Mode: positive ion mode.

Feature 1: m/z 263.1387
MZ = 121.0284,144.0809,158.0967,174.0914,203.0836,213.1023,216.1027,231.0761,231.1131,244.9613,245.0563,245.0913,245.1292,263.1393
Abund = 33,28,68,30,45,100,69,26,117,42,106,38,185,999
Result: Fragments with one fitting formula: 158.0967 C11H12N+, 144.0809 C10H10N+. Observed at 174 s.

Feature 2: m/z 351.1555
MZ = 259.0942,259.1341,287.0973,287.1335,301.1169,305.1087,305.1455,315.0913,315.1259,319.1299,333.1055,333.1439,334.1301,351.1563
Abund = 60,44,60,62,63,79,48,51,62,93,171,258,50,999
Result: No annotation. Observed at 175 s.

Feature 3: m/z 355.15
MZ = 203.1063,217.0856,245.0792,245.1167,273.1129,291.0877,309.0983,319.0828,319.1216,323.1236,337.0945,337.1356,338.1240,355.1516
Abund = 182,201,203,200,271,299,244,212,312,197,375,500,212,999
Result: No annotation. Observed at 176 s.

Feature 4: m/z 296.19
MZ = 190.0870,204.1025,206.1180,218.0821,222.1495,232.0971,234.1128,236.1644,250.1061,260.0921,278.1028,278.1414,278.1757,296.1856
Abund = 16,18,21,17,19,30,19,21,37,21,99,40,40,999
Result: No confident match or formula. Observed at 176 s.

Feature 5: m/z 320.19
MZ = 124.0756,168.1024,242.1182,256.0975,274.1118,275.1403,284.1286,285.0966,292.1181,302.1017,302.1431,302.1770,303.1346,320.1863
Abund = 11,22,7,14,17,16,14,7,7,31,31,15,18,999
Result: No confident match or formula. Observed at 176 s.

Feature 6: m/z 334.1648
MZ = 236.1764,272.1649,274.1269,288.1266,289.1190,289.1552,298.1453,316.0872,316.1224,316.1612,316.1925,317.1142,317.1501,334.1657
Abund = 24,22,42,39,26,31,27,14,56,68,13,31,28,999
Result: No annotation. Observed at 176 s.

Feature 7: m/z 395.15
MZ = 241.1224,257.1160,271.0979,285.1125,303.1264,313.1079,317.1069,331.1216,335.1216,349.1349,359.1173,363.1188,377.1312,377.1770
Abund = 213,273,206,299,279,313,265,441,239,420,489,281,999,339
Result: Reads as calcium adduct ion (CaC16H32O6Cl+). Confidence 0.72. Observed at 177 s.

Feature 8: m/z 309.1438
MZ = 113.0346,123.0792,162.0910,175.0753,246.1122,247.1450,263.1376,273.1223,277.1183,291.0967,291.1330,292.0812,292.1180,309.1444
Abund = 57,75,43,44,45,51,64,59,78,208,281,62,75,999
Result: Fragments with one fitting formula: 113.0346 C4H5N2O2+. Observed at 177 s.

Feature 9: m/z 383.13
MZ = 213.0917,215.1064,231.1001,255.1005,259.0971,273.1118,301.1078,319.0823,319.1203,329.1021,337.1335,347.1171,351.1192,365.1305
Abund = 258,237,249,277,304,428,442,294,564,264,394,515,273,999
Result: Reads as calcium adduct ion (CaC18H28O4Cl+). Confidence 0.62. Observed at 179 s.

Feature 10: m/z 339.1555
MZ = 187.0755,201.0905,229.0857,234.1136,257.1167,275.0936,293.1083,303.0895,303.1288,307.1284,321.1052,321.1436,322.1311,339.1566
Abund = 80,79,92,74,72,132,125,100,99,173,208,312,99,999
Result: Unknown. Observed at 179 s.

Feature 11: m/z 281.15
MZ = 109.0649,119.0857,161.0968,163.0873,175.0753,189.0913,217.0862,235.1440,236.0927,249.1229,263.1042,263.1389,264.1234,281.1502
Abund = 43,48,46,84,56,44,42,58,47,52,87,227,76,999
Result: Fragments with one fitting formula: 119.0857 C9H11+, 109.0649 C7H9O+. Observed at 179 s.

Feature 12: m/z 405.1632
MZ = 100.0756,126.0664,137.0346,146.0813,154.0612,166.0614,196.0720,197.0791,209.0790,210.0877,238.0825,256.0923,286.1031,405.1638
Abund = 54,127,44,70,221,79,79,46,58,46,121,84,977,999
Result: Fragments with one fitting formula: 154.0612 C6H8N3O2+, 146.0813 C6H12NO3+, 126.0664 C5H8N3O+. Observed at 179 s.

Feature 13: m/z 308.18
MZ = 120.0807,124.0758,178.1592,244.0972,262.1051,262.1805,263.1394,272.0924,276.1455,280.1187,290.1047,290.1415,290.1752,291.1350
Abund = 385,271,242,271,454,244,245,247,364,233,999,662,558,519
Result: Fragments with one fitting formula: 124.0758 C7H10NO+, 120.0807 C8H10N+. Observed at 180 s.

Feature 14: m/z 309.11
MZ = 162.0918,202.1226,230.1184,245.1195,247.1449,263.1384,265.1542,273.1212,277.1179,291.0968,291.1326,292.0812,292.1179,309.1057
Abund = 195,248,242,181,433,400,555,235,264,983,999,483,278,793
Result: Unknown. Observed at 180 s.

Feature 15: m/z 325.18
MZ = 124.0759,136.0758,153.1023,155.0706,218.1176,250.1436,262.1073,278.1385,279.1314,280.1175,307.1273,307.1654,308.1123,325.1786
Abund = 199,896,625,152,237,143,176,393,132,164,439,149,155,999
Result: Fragments with one fitting formula: 153.1023 C8H13N2O+, 136.0758 C8H10NO+, 124.0759 C7H10NO+. Observed at 180 s.

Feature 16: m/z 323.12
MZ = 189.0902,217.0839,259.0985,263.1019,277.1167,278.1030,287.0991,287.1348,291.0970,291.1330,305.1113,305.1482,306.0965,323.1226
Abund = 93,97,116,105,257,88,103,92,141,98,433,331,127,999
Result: Unassigned. Observed at 181 s.

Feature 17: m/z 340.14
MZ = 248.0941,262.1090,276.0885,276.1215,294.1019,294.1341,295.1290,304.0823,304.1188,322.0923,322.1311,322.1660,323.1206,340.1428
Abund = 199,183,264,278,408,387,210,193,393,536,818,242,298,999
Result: Unassigned. Observed at 182 s.

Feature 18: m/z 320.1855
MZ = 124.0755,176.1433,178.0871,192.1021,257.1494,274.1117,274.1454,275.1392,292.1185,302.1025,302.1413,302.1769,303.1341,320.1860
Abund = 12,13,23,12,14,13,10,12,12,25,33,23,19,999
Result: Fragments with one fitting formula: 124.0755 C7H10NO+. Observed at 182 s.

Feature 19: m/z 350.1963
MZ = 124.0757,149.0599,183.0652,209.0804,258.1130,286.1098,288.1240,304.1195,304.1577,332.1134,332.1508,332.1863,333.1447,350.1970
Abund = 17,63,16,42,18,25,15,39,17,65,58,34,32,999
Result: Fragments with one fitting formula: 124.0757 C7H10NO+. Observed at 183 s.

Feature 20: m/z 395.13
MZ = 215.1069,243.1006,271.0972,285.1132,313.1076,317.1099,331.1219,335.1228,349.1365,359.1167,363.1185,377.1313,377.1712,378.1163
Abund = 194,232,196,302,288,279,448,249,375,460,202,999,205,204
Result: No annotation. Observed at 184 s.

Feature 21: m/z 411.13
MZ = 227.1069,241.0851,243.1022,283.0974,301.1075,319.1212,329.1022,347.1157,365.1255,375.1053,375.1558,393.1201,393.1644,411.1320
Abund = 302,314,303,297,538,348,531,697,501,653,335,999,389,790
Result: No annotation. Observed at 185 s.

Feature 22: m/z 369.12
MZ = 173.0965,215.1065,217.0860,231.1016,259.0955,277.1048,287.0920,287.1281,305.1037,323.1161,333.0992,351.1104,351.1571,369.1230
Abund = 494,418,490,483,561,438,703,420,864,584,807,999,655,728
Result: Unassigned. Observed at 186 s.

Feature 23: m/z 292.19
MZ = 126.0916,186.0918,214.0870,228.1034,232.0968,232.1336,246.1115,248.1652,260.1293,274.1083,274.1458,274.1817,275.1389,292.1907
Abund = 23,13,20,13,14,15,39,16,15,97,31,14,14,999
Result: Fragments with one fitting formula: 126.0916 C7H12NO+. Observed at 186 s.

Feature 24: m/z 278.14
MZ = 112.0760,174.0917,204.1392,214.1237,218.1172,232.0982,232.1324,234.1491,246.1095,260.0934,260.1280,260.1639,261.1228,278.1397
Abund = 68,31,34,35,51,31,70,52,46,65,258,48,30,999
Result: Fragments with one fitting formula: 112.0760 C6H10NO+. Observed at 186 s.

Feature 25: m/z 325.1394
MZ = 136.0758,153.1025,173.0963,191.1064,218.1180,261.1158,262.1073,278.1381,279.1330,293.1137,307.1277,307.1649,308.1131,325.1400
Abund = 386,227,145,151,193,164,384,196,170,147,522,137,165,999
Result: Fragments with one fitting formula: 153.1025 C8H13N2O+, 136.0758 C8H10NO+. Observed at 187 s.

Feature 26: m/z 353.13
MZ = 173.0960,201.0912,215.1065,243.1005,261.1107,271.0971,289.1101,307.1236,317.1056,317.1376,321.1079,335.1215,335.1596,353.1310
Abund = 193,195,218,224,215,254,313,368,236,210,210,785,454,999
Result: Reads as calcium adduct ion (CaC16H26N2O2Cl+). Confidence 0.68. Observed at 187 s.

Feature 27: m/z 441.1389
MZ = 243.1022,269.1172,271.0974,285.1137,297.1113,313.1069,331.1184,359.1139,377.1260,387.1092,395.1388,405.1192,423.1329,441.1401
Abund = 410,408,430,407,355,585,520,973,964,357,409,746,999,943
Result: No confident match or formula. Observed at 187 s.

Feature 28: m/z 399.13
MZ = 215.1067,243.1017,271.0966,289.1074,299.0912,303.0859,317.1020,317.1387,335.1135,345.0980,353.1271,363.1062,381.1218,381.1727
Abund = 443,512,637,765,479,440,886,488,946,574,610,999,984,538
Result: Reads as calcium adduct ion (CaC15H28O8Na+). Confidence 0.84. Observed at 189 s.

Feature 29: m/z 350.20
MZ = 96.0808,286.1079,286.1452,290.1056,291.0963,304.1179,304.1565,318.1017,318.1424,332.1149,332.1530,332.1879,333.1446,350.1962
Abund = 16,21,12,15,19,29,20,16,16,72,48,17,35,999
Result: Fragments with one fitting formula: 96.0808 C6H10N+. Observed at 189 s.

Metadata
Source given for the study: environmental samples
Acquired on: Q Exactive
Run details: material: seawater dissolved organic matter; latitude and longitude as deposited: 34.85 N, 121.43 W; extract: PPL solid-phase extraction, methanol elution; method: C18 reverse phase, positive ESI, Q Exactive
Title: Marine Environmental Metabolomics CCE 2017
